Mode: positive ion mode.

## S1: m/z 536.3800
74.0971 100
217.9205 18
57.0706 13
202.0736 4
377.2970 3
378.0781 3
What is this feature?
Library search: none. Candidate ion formulas, none certain: C27H54NO9+, score 0.21. Small ions: 74.0971 C4H12N+. Eluted at 9.1 min.

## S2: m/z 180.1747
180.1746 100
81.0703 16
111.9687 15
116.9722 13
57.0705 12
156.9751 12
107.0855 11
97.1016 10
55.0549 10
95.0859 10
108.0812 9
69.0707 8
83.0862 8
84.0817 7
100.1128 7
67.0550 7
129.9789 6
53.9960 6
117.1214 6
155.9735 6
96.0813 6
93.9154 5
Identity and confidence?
Likely formula C12H21N ([M+H]+, ion C12H22N+). Confidence 0.87. Eluted at 9.0 min.
Annotated peaks: 180.1746 C12H22N+ (precursor); 108.0812 C7H10N+ loss of C5H12; 107.0855 C8H11+ loss of C4H11N; 100.1128 C6H14N+ loss of C6H8; 97.1016 C7H13+ loss of C5H9N; 96.0813 C6H10N+ loss of C6H12; 95.0859 C7H11+ loss of C5H11N; 84.0817 C5H10N+ loss of C7H12; 83.0862 C6H11+ loss of C6H11N; 81.0703 C6H9+ loss of C6H13N; 69.0707 C5H9+; 67.0550 C5H7+; 57.0705 C4H9+; 55.0549 C4H7+

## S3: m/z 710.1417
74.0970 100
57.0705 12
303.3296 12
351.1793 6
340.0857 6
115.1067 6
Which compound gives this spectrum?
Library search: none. No confident formula. Small ions: 74.0970 C4H12N+, 57.0705 C4H9+. Eluted at 9.1 min.

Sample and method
Source given for the study: environmental samples
Acquired on: Q Exactive
Study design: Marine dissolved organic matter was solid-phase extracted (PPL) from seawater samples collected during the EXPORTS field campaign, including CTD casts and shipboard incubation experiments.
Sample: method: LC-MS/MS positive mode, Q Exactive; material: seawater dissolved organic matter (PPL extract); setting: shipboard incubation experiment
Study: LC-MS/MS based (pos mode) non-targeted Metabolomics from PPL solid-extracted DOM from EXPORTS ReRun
Tags: dom, EXPORTS, Marine Metabolomics
